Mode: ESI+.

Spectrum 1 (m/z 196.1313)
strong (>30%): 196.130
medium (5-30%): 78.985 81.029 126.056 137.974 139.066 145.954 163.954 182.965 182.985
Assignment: No formula scored well. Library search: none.

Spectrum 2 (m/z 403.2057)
strong (>30%): 403.204 [C14H27N8O6+ precursor]
medium (5-30%): 87.053 112.087 [C5H10N3+] 158.091 175.117 272.135 [C10H18N5O4+] 282.123 352.128 369.152 386.179 [C14H24N7O6+ loss of NH3]
Assignment: Best ion formula, uncertain: C14H27N8O6+. (p = 0.54).
Chance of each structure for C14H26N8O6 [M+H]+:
- Asn-Asn-Arg, NC(=O)CC(N)C(=O)NC(CC(N)=O)C(=O)NC(CCCN=C(N)N)C(=O)O (0.22)
- CC(NC(N)=O)C(=O)NC(CC(N)=O)C(=O)NC(CCCN=C(N)N)C(=O)O (in silico) (0.03)
- none of these (0.75)

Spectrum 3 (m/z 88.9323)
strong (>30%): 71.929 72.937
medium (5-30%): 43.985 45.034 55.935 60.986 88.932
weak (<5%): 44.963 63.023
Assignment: Likely inorganic or metal-containing ion. (p = 0.80).

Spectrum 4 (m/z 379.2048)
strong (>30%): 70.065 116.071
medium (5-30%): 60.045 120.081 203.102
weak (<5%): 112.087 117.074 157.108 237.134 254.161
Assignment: Small ions: 120.081 C8H10N+, 116.071 C5H10NO2+, 70.065 C4H8N+, 60.045 C2H6NO+. Ranked ion formulas (unconfirmed): C20H31N2O3S+ 0.16. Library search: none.

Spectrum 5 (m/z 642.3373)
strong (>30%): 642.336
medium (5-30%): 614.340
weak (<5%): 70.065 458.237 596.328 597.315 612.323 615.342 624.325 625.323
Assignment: Precursor loses H2O to 624.325, CO to 614.340, CH2O to 612.323. Small ions: 70.065 C4H8N+. No formula scored well. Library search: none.

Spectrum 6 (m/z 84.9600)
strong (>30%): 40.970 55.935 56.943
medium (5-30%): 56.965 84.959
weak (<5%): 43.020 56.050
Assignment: Likely inorganic or metal-containing ion. (p = 0.80).

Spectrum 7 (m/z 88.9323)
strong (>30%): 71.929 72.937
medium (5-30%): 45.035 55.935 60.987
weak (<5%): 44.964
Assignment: Likely inorganic or metal-containing ion. (p = 0.80).

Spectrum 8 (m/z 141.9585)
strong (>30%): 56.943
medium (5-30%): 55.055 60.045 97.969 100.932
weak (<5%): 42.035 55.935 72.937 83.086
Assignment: Likely inorganic or metal-containing ion. (p = 0.80).

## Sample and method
Source: Homo sapiens
Acquired on: 6545 Q-TOF LC/MS
Study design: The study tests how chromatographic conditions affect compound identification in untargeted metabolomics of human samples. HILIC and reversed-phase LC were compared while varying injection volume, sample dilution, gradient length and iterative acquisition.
Dose: 40 uL injection
Dataset: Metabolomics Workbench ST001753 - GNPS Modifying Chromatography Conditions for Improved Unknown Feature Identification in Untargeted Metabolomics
